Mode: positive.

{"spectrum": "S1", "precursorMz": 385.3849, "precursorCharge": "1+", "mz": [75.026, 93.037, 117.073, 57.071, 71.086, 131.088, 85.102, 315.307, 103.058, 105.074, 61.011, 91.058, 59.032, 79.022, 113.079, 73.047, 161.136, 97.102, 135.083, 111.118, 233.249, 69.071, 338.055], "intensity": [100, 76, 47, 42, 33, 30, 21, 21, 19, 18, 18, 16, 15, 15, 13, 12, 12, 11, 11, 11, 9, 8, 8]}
By mass alone: 111.118 C8H15+, 97.102 C7H13+, 85.102 C6H13+, 71.086 C5H11+, 69.071 C5H9+. tR 22.9 min. Collision energy 30.

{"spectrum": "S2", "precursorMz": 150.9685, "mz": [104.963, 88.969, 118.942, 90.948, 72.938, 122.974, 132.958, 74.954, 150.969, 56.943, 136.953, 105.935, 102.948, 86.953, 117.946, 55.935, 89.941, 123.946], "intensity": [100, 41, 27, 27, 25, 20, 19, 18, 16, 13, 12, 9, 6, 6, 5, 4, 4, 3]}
Likely inorganic or metal-containing ion. tR 22.9 min. Collision energy 30.

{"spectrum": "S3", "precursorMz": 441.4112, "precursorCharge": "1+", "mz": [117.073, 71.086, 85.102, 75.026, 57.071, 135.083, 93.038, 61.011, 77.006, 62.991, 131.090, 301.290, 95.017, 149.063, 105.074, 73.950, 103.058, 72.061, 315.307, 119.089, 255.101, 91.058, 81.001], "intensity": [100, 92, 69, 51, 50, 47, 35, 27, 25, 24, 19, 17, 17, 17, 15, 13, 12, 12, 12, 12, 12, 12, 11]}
Candidate ion formulas, none certain: C28H57OS+, score 0.09. By mass alone: 85.102 C6H13+, 71.086 C5H11+, 57.071 C4H9+. tR 22.9 min. Collision energy 30.

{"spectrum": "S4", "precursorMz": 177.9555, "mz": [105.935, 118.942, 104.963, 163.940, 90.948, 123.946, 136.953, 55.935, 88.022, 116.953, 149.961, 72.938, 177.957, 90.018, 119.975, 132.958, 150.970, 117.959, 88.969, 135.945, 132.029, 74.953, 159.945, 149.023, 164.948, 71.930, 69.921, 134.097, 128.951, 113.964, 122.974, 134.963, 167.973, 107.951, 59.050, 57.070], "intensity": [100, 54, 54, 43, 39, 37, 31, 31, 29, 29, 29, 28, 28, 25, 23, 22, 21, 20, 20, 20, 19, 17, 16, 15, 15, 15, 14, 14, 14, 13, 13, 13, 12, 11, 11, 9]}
Likely inorganic or metal-containing ion. tR 22.8 min. Collision energy 30.

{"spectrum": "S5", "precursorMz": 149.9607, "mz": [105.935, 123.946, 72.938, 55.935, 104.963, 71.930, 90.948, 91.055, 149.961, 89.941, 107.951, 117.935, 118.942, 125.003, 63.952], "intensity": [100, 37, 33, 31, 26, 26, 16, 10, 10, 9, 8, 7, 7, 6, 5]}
Likely inorganic or metal-containing ion. tR 22.8 min. Collision energy 30.

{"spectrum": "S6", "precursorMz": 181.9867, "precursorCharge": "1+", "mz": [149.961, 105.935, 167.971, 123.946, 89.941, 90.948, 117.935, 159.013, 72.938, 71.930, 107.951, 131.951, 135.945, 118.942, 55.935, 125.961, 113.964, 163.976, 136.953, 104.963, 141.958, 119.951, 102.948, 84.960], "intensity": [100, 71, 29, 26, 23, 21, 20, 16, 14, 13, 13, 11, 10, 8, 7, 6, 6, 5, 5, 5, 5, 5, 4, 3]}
Likely inorganic or metal-containing ion. tR 22.9 min. Collision energy 30.

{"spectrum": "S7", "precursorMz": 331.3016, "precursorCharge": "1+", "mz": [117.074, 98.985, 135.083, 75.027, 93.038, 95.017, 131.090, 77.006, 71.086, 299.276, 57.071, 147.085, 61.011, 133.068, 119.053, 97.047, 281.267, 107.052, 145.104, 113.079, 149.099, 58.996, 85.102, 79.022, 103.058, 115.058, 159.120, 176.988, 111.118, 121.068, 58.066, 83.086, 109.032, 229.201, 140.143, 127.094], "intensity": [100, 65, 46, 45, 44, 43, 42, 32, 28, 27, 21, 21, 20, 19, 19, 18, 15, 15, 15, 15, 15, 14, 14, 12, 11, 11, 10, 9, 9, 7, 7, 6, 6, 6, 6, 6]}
Mass differences fit CH4O to 299.276. By mass alone: 111.118 C8H15+, 85.102 C6H13+, 83.086 C6H11+, 71.086 C5H11+, 58.066 C3H8N+. tR 22.9 min. Collision energy 30.

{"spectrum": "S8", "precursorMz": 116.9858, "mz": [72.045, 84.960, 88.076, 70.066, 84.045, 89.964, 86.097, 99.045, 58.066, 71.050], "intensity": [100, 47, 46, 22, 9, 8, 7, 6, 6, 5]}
Mass differences fit CH4O to 84.960. tR 22.8 min. Collision energy 30.

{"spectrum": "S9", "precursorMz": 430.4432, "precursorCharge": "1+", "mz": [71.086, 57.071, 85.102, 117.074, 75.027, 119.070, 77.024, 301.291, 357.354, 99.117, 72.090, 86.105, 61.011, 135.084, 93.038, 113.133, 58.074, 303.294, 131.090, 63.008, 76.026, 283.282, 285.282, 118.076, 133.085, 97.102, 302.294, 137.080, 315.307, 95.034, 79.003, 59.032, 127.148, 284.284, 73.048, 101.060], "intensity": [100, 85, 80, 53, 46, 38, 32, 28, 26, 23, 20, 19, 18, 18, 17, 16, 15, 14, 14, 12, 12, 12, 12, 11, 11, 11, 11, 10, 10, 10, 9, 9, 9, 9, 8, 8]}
By mass alone: 119.070 C5H11O3+, 113.133 C8H17+, 101.060 C5H9O2+, 99.117 C7H15+, 97.102 C7H13+, 85.102 C6H13+, 77.024 C2H5O3+, 71.086 C5H11+. tR 22.9 min. Collision energy 30.

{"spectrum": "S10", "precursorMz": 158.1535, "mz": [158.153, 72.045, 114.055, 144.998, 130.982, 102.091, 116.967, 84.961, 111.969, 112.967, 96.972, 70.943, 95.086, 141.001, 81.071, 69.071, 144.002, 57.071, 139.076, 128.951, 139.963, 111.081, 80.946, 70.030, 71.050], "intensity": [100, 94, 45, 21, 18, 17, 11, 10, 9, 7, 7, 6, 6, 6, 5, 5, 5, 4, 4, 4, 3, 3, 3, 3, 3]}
Likely formula C9H19NO ([M+H]+, ion C9H20NO+). tR 22.9 min. Collision energy 30.
Annotated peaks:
158.153 C9H20NO+ (precursor)
102.091 C5H12NO+ loss of C4H8
95.086 C7H11+ loss of C2H9NO
81.071 C6H9+ loss of C3H11NO
72.045 C3H6NO+ loss of C6H14
69.071 C5H9+ loss of C4H11NO
57.071 C4H9+ loss of C5H11NO

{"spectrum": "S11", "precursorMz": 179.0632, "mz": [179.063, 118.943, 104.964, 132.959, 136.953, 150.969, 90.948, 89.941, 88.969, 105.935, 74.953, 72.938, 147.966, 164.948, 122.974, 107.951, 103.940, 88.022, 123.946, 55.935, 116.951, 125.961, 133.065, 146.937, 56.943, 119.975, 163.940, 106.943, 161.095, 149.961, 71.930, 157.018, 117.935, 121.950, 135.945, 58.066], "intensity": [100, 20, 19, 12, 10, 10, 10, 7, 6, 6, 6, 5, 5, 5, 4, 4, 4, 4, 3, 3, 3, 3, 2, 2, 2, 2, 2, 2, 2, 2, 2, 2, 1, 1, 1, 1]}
Likely inorganic or metal-containing ion. tR 22.9 min. Collision energy 30.

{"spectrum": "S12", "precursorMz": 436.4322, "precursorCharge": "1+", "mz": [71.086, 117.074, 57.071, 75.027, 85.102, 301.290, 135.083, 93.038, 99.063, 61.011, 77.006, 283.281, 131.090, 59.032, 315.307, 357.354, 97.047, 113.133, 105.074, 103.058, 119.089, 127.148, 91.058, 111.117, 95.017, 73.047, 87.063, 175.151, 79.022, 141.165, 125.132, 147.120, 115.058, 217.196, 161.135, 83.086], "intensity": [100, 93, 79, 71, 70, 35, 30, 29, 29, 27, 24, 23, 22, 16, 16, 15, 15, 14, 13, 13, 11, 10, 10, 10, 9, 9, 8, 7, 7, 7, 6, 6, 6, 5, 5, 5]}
By mass alone: 141.165 C10H21+, 113.133 C8H17+, 111.117 C8H15+, 85.102 C6H13+, 83.086 C6H11+, 71.086 C5H11+. tR 22.8 min. Collision energy 30.

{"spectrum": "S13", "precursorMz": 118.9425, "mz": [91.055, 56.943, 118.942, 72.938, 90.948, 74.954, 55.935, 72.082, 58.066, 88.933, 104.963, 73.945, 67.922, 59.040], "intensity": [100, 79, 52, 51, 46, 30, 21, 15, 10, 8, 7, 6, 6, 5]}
Probably not a sample metabolite as such: iron adduct ion, FeCH3O3+. tR 22.9 min. Collision energy 30.

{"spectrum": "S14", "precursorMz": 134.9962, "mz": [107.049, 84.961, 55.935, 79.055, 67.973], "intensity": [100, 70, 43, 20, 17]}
Not annotated. tR 22.8 min. Collision energy 30.

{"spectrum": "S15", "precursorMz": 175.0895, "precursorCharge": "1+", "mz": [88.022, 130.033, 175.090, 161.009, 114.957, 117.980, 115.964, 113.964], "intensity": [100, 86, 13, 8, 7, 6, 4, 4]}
Likely formula C7H14N2OS ([M+H]+, ion C7H15N2OS+). tR 22.8 min. Collision energy 30.
Chance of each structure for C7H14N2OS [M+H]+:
36% N,N-dimethylmorpholine-4-carbothioamide, CN(C)C(=S)N1CCOCC1
64% not listed
Annotated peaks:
175.090 C7H15N2OS+ (precursor)
130.033 C5H8NOS+ loss of C2H7N
88.022 C3H6NS+ loss of C4H9NO

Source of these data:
Species: Homo sapiens
Acquired on: Agilent 6545 QTOF
Material: breast cancer cells
Strain: MDA-MB-231
Genotype: control (empty vector)
Extract: 80% methanol
Sample: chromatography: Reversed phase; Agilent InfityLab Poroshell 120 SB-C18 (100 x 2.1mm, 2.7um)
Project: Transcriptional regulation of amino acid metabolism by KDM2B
